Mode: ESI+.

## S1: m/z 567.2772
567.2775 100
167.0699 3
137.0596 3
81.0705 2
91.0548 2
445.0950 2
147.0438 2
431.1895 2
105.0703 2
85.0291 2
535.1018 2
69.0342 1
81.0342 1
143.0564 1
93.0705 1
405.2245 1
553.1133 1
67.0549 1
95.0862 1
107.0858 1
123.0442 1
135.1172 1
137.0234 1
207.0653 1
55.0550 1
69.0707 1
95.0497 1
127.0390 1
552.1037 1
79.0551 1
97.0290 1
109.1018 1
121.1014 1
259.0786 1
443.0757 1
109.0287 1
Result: Losses from the precursor: C6H10O5 to 405.2245. Fragments with one fitting formula: 135.1172 C10H15+, 127.0390 C6H7O3+, 123.0442 C7H7O2+, 121.1014 C9H13+, 109.0287 C6H5O2+, 107.0858 C8H11+, 105.0703 C8H9+, 97.0290 C5H5O2+, 95.0497 C6H7O+, 93.0705 C7H9+, 81.0705 C6H9+. No confident formula. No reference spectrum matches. CE 27.5.

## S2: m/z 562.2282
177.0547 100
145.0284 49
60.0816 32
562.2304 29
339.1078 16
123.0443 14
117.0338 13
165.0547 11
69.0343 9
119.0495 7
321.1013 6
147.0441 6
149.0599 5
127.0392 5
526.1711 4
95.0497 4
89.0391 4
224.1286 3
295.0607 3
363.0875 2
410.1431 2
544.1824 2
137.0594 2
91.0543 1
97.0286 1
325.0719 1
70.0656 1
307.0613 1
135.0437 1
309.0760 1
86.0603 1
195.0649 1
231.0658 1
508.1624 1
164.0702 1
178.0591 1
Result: Best ion formula, uncertain: C28H36NO11+. CE 27.5.
Fragment ions: 60.0816 C3H10N+; 69.0343 C4H5O+; 117.0338 C8H5O+; 119.0495 C8H7O+; 123.0443 C7H7O2+; 127.0392 C6H7O3+; 145.0284 C9H5O2+; 147.0441 C9H7O2+; 149.0599 C9H9O2+; 165.0547 C9H9O3+; 177.0547 C10H9O3+; 339.1078 C16H19O8+; 562.2304 precursor

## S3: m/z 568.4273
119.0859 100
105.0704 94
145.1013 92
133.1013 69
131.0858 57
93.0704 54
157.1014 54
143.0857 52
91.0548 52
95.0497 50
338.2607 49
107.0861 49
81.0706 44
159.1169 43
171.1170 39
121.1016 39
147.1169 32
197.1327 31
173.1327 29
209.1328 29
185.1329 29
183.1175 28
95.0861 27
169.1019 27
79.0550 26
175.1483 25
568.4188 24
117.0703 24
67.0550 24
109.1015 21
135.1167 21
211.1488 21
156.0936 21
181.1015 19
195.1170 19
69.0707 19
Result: Fragments with one fitting formula: 173.1327 C13H17+, 171.1170 C13H15+, 159.1169 C12H15+, 157.1014 C12H13+, 147.1169 C11H15+, 145.1013 C11H13+, 143.0857 C11H11+, 135.1167 C10H15+, 133.1013 C10H13+, 131.0858 C10H11+, 121.1016 C9H13+, 119.0859 C9H11+, 117.0703 C9H9+, 109.1015 C8H13+, 107.0861 C8H11+, 105.0704 C8H9+, 95.0861 C7H11+, 95.0497 C6H7O+, 93.0704 C7H9+, 91.0548 C7H7+. No confident formula. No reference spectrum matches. CE 27.5.

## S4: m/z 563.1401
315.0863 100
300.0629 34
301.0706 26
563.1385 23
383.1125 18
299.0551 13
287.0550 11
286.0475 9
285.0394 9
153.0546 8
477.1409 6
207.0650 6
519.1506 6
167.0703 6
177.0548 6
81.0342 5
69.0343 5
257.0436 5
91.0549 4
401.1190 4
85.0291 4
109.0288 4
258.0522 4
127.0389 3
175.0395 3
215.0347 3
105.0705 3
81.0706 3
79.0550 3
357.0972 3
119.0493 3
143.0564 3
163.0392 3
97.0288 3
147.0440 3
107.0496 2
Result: C26H27O14+; most likely C26H26O14 as [M+H]+. No structure assigned. CE 27.5.
Fragment ions: 69.0343 C4H5O+; 81.0342 C5H5O+; 153.0546 C8H9O3+; 167.0703 C9H11O3+; 177.0548 C10H9O3+; 207.0650 C11H11O4+; 285.0394 C15H9O6+; 287.0550 C15H11O6+; 299.0551 C16H11O6+; 300.0629 C16H12O6+•; 301.0706 C16H13O6+; 315.0863 C17H15O6+; 383.1125 C21H19O7+ (loss of C5H8O7); 477.1409 C23H25O11+ (loss of C3H2O3); 519.1506 C25H27O12+ (loss of CO2); 563.1385 precursor

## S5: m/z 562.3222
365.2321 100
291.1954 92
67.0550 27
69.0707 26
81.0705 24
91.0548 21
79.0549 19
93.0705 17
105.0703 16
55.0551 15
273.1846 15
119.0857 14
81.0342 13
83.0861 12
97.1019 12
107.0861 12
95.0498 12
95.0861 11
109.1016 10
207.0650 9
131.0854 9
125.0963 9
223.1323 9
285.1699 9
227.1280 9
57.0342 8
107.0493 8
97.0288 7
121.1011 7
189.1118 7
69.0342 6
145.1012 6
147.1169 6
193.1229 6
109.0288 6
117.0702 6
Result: C27H48NO11+; most likely C27H44O11 as [M+NH4]+. No structure assigned. CE 27.5.
Fragment ions: 55.0551 C4H7+; 57.0342 C3H5O+; 67.0550 C5H7+; 69.0342 C4H5O+; 69.0707 C5H9+; 79.0549 C6H7+; 81.0342 C5H5O+; 81.0705 C6H9+; 83.0861 C6H11+; 91.0548 C7H7+; 93.0705 C7H9+; 95.0498 C6H7O+; 95.0861 C7H11+; 97.0288 C5H5O2+; 97.1019 C7H13+; 105.0703 C8H9+; 107.0493 C7H7O+; 107.0861 C8H11+; 109.0288 C6H5O2+; 109.1016 C8H13+; 117.0702 C9H9+; 119.0857 C9H11+; 121.1011 C9H13+; 125.0963 C8H13O+; 131.0854 C10H11+; 145.1012 C11H13+; 147.1169 C11H15+; 189.1118 C9H17O4+; 193.1229 C12H17O2+; 207.0650 C11H11O4+; 223.1323 C13H19O3+; 227.1280 C12H19O4+; 273.1846 C18H25O2+; 285.1699 C15H25O5+; 291.1954 C18H27O3+; 365.2321 C21H33O5+ (loss of C6H15NO6)

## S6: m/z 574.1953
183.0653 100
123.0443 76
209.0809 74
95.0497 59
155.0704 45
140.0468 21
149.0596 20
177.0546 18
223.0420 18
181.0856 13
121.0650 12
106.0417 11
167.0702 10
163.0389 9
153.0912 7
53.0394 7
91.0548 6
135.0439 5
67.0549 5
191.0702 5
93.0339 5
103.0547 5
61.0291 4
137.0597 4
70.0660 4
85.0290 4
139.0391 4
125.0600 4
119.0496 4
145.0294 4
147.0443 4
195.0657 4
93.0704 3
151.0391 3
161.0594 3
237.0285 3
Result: Fragments with one fitting formula: 155.0704 C8H11O3+, 153.0912 C9H13O2+, 123.0443 C7H7O2+, 121.0650 C8H9O+, 95.0497 C6H7O+, 91.0548 C7H7+. Ranked ion formulas (unconfirmed): C25H36NO12S+, score 0.13. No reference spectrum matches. CE 27.5.

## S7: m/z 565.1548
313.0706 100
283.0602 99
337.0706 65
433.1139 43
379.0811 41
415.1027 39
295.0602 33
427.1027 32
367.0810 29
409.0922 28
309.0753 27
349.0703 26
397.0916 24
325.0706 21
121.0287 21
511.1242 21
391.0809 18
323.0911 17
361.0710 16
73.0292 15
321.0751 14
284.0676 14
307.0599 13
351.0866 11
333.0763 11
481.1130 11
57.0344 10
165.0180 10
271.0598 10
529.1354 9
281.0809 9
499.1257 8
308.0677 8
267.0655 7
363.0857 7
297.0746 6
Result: Tentatively Schaftoside, O=c1cc(-c2ccc(O)cc2)oc2c(C3OCC(O)C(O)C3O)c(O)c(C3OC(CO)C(O)C(O)C3O)c(O)c12 or a related isomer (C26H28O14, [M+H]+). This spectrum alone may not be enough to confirm it. CE 27.5.
Chance of each structure for C26H28O14 [M+H]+: Schaftoside, O=c1cc(-c2ccc(O)cc2)oc2c(C3OCC(O)C(O)C3O)c(O)c(C3OC(CO)C(O)C(O)C3O)c(O)c12: 0.20; Isoschaftoside, O=c1cc(-c2ccc(O)cc2)oc2c(C3OC(CO)C(O)C(O)C3O)c(O)c(C3OCC(O)C(O)C3O)c(O)c12: 0.12; O=c1c(C2OCC(O)C(O)C2O)c(-c2ccc(O)cc2)oc2cc(O)c(C3OC(CO)C(O)C(O)C3O)c(O)c12: 0.08; O=c1c(C2OCC(O)C(O)C2O)c(-c2ccc(O)cc2)oc2c(C3OC(CO)C(O)C(O)C3O)c(O)cc(O)c12: 0.05; O=c1c(C2OC(CO)C(O)C2O)c(-c2ccc(O)cc2)oc2c(C3OC(CO)C(O)C(O)C3O)c(O)cc(O)c12: 0.04; other: 0.51
Fragment ions: 57.0344 C3H5O+; 73.0292 C3H5O2+; 121.0287 C7H5O2+; 165.0180 C8H5O4+; 267.0655 C16H11O4+; 271.0598 C15H11O5+; 281.0809 C17H13O4+; 283.0602 C16H11O5+; 284.0676 C16H12O5+•; 295.0602 C17H11O5+; 307.0599 C18H11O5+; 309.0753 C18H13O5+; 313.0706 C17H13O6+; 321.0751 C19H13O5+; 323.0911 C19H15O5+; 325.0706 C18H13O6+; 337.0706 C19H13O6+; 351.0866 C20H15O6+; 367.0810 C20H15O7+ (loss of C6H14O7); 397.0916 C21H17O8+ (loss of C5H12O6); 415.1027 C21H19O9+ (loss of C5H10O5); 427.1027 C22H19O9+ (loss of C4H10O5); 433.1139 C21H21O10+ (loss of C5H8O4); 481.1130 C25H21O10+ (loss of CH8O4); 511.1242 C26H23O11+ (loss of 3 H2O); 529.1354 C26H25O12+ (loss of 2 H2O)

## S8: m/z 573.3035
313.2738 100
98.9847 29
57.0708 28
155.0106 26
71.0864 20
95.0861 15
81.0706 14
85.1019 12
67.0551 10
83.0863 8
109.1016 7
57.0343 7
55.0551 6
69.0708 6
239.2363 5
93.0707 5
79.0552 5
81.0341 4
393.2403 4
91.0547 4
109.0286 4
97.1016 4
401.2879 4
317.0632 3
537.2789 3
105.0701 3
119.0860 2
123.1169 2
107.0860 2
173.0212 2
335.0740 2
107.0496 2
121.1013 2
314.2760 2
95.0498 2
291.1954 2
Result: Likely the lipid LPI 16:0 (C25H49O12P, [M+H]+). CE 27.5.
Fragment ions: 55.0551 C4H7+; 57.0343 C3H5O+; 57.0708 C4H9+; 67.0551 C5H7+; 69.0708 C5H9+; 71.0864 C5H11+; 79.0552 C6H7+; 81.0341 C5H5O+; 81.0706 C6H9+; 83.0863 C6H11+; 85.1019 C6H13+; 93.0707 C7H9+; 95.0861 C7H11+; 98.9847 H4O4P+; 109.1016 C8H13+; 155.0106 C3H8O5P+; 239.2363 C16H31O+; 313.2738 C19H37O3+; 393.2403 C19H38O6P+ (loss of C6H12O6)

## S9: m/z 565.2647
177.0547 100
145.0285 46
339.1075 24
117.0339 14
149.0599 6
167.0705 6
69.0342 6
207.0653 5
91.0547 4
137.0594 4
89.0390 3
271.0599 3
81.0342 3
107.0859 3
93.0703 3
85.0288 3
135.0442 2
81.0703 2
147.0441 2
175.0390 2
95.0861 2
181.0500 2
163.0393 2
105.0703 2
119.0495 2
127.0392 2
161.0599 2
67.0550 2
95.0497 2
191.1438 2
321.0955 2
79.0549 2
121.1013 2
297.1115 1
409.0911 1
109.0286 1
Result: C29H41O11+; most likely C29H40O11 as [M+H]+. No structure assigned. CE 27.5.
Fragment ions: 69.0342 C4H5O+; 91.0547 C7H7+; 117.0339 C8H5O+; 145.0285 C9H5O2+; 149.0599 C9H9O2+; 167.0705 C9H11O3+; 177.0547 C10H9O3+; 207.0653 C11H11O4+; 339.1075 C16H19O8+

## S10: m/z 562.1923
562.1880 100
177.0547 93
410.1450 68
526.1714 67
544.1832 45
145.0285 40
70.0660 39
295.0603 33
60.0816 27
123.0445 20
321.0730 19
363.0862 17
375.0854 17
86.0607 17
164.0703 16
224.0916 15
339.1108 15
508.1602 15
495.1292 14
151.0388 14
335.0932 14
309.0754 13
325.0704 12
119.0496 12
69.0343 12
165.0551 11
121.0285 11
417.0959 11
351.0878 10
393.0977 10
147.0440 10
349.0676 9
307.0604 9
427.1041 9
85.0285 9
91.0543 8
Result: Losses from the precursor: H2O to 544.1832, 2 H2O to 526.1714, 3 H2O to 508.1602. Fragments with one fitting formula: 123.0445 C7H7O2+, 91.0543 C7H7+, 85.0285 C4H5O2+. No confident formula. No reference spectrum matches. CE 27.5.

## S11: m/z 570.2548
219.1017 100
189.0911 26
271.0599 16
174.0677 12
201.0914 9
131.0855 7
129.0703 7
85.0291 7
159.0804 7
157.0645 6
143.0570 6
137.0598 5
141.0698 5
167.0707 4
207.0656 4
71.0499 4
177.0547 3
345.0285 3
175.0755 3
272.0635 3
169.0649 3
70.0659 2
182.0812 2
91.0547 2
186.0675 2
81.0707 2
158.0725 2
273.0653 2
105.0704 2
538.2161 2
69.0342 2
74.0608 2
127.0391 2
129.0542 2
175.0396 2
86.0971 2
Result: Tentatively COc1cc2c(cc1O)C(c1cc(OC)c(O)c(OC)c1)C(CO)C(COC1OC(CO)C(O)C(O)C1O)C2 or a related isomer (C27H36O12, [M+NH4]+). Likely class: Lignan glycosides. CE 27.5.
Chance of each structure for C27H36O12 [M+NH4]+: 5'-Methoxyisolariciresinol 3alpha-O-beta-glucopyranoside, COc1cc2c(cc1O)C(c1cc(OC)c(O)c(OC)c1)C(COC1OC(CO)C(O)C(O)C1O)C(CO)C2: 0.07; COc1cc2c(cc1O)C(c1cc(OC)c(O)c(OC)c1)C(CO)C(COC1OC(CO)C(O)C(O)C1O)C2: 0.06; other: 0.87
Fragment ions: 85.0291 C4H5O2+; 129.0703 C10H9+; 131.0855 C10H11+; 137.0598 C8H9O2+; 141.0698 C11H9+; 157.0645 C11H9O+; 159.0804 C11H11O+; 167.0707 C9H11O3+; 174.0677 C11H10O2+•; 189.0911 C12H13O2+; 201.0914 C13H13O2+; 219.1017 C13H15O3+; 271.0599 C15H11O5+

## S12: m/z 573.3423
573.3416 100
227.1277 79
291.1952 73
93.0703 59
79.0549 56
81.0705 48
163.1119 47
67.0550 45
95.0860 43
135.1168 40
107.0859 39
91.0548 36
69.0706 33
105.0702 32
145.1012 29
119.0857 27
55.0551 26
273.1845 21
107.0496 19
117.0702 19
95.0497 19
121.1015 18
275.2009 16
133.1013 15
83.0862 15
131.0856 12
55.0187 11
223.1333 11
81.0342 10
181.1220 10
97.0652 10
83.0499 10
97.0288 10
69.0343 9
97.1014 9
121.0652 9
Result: Ranked ion formulas (unconfirmed): C33H49O8+, score 0.66. Top candidate: [M+H]+ of C33H48O8. If C33H49O8+: fragment formulas: 291.1952 C18H27O3+, 275.2009 C18H27O2+, 273.1845 C18H25O2+, 227.1277 C12H19O4+, 223.1333 C13H19O3+, 181.1220 C11H17O2+, 163.1119 C11H15O+, 145.1012 C11H13+, 135.1168 C10H15+, 133.1013 C10H13+, 131.0856 C10H11+, 121.1015 C9H13+, 121.0652 C8H9O+, 119.0857 C9H11+, 117.0702 C9H9+, 107.0859 C8H11+, 107.0496 C7H7O+, 105.0702 C8H9+, 97.1014 C7H13+, 97.0652 C6H9O+, 97.0288 C5H5O2+, 95.0860 C7H11+, 95.0497 C6H7O+, 93.0703 C7H9+, 91.0548 C7H7+, 83.0862 C6H11+, 83.0499 C5H7O+, 81.0705 C6H9+, 81.0342 C5H5O+, 79.0549 C6H7+, 69.0706 C5H9+, 69.0343 C4H5O+, 67.0550 C5H7+, 55.0551 C4H7+, 55.0187 C3H3O+. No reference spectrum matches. CE 27.5.

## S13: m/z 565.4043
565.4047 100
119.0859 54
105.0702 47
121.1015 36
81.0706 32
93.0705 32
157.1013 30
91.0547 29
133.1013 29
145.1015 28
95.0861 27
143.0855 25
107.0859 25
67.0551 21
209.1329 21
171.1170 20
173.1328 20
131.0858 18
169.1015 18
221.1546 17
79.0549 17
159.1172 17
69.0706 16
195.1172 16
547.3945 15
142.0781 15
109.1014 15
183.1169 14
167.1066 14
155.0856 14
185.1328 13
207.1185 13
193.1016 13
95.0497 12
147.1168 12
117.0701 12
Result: Tentatively CC(C#CC1=C(C)CC(O)CC1(C)C)=CC=CC(C)=CC=CC=C(C)C=CC=C(C)C#CC1C(C)=CC(O)CC1(C)C or a related isomer (C40H52O2, [M+H]+). Likely class: Prenol lipids. CE 27.5.
Chance of each structure: violaxanthin, CC(C=CC=C(C)C=CC12OC1(C)CC(O)CC2(C)C)=CC=CC=C(C)C=CC=C(C)C=CC12OC1(C)CC(O)CC2(C)C as [M+H-2H2O]+: 0.05; CC(C#CC1=C(C)CC(O)CC1(C)C)=CC=CC(C)=CC=CC=C(C)C=CC=C(C)C#CC1C(C)=CC(O)CC1(C)C as [M+H]+: 0.05; other: 0.90
Fragment ions: 67.0551 C5H7+; 69.0706 C5H9+; 79.0549 C6H7+; 81.0706 C6H9+; 91.0547 C7H7+; 93.0705 C7H9+; 95.0497 C6H7O+; 95.0861 C7H11+; 105.0702 C8H9+; 107.0859 C8H11+; 109.1014 C8H13+; 117.0701 C9H9+; 119.0859 C9H11+; 121.1015 C9H13+; 131.0858 C10H11+; 133.1013 C10H13+; 142.0781 C11H10+•; 143.0855 C11H11+; 145.1015 C11H13+; 147.1168 C11H15+; 155.0856 C12H11+; 157.1013 C12H13+; 159.1172 C12H15+; 167.1066 C10H15O2+; 169.1015 C13H13+; 171.1170 C13H15+; 173.1328 C13H17+; 183.1169 C14H15+; 185.1328 C14H17+; 193.1016 C15H13+; 195.1172 C15H15+; 209.1329 C16H17+; 221.1546 C14H21O2+; 547.3945 C40H51O+ (loss of H2O); 565.4047 precursor

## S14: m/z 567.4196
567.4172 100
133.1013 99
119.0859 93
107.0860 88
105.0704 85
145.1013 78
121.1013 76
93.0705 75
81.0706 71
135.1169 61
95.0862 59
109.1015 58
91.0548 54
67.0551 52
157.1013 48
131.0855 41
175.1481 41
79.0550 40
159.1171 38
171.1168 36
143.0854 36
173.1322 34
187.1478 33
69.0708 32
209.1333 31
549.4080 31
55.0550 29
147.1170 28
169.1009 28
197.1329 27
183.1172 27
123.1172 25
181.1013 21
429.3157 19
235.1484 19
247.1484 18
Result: C40H55O2+; most likely C40H54O2 as [M+H]+. No structure assigned. Likely class: Prenol lipids. CE 27.5.
Fragment ions: 55.0550 C4H7+; 67.0551 C5H7+; 69.0708 C5H9+; 79.0550 C6H7+; 81.0706 C6H9+; 91.0548 C7H7+; 93.0705 C7H9+; 95.0862 C7H11+; 105.0704 C8H9+; 107.0860 C8H11+; 109.1015 C8H13+; 119.0859 C9H11+; 121.1013 C9H13+; 123.1172 C9H15+; 131.0855 C10H11+; 133.1013 C10H13+; 135.1169 C10H15+; 143.0854 C11H11+; 145.1013 C11H13+; 147.1170 C11H15+; 157.1013 C12H13+; 159.1171 C12H15+; 169.1009 C13H13+; 171.1168 C13H15+; 173.1322 C13H17+; 175.1481 C13H19+; 181.1013 C14H13+; 183.1172 C14H15+; 187.1478 C14H19+; 197.1329 C15H17+; 209.1333 C16H17+; 235.1484 C18H19+; 247.1484 C19H19+; 429.3157 C31H41O+ (loss of C9H14O); 549.4080 C40H53O+ (loss of H2O); 567.4172 precursor

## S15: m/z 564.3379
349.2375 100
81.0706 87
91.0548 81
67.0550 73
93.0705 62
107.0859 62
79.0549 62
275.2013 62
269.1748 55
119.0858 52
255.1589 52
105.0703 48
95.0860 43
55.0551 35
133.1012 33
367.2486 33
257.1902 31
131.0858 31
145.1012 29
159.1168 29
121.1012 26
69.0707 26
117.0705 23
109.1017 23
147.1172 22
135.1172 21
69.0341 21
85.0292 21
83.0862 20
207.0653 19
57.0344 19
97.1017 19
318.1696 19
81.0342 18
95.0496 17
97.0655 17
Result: C27H50NO11+; most likely C27H46O11 as [M+NH4]+. No structure assigned. CE 27.5.
Fragment ions: 55.0551 C4H7+; 57.0344 C3H5O+; 67.0550 C5H7+; 69.0341 C4H5O+; 69.0707 C5H9+; 79.0549 C6H7+; 81.0342 C5H5O+; 81.0706 C6H9+; 83.0862 C6H11+; 85.0292 C4H5O2+; 91.0548 C7H7+; 93.0705 C7H9+; 95.0496 C6H7O+; 95.0860 C7H11+; 97.0655 C6H9O+; 97.1017 C7H13+; 105.0703 C8H9+; 107.0859 C8H11+; 109.1017 C8H13+; 117.0705 C9H9+; 119.0858 C9H11+; 121.1012 C9H13+; 131.0858 C10H11+; 133.1012 C10H13+; 135.1172 C10H15+; 145.1012 C11H13+; 147.1172 C11H15+; 159.1168 C12H15+; 207.0653 C11H11O4+; 255.1589 C14H23O4+; 257.1902 C18H25O+; 269.1748 C15H25O4+; 275.2013 C18H27O2+; 367.2486 C21H35O5+ (loss of C6H15NO6)

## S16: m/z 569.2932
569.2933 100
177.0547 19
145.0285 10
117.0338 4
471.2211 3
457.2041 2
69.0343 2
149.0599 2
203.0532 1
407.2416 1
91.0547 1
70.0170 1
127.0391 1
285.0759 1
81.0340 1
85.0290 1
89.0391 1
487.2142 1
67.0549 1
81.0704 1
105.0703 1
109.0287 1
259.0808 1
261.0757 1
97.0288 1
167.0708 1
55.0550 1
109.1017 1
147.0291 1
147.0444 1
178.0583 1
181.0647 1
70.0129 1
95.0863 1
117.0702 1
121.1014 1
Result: Best ion formula, uncertain: C27H46NaO11+. This spectrum alone may not be enough to confirm it. CE 27.5.
Fragment ions: 67.0549 C5H7+; 69.0343 C4H5O+; 81.0340 C5H5O+; 81.0704 C6H9+; 85.0290 C4H5O2+; 89.0391 C7H5+; 91.0547 C7H7+; 105.0703 C8H9+; 109.0287 C6H5O2+; 117.0338 C8H5O+; 127.0391 C6H7O3+; 145.0285 C9H5O2+; 149.0599 C9H9O2+; 177.0547 C10H9O3+; 203.0532 C6H12NaO6+; 259.0808 C11H15O7+; 261.0757 C14H13O5+; 285.0759 C16H13O5+; 407.2416 C21H36NaO6+ (loss of C6H10O5); 457.2041 C20H34NaO10+ (loss of C7H12O); 471.2211 C21H36NaO10+ (loss of C6H10O); 487.2142 C21H36NaO11+ (loss of C6H10); 569.2933 precursor

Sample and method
Organism listed for the study: Wisteria sinensis
MS platform: Q Exactive
Dataset: Reference metabolome of Wisteria sinensis, several tissues, redundant spectra removed
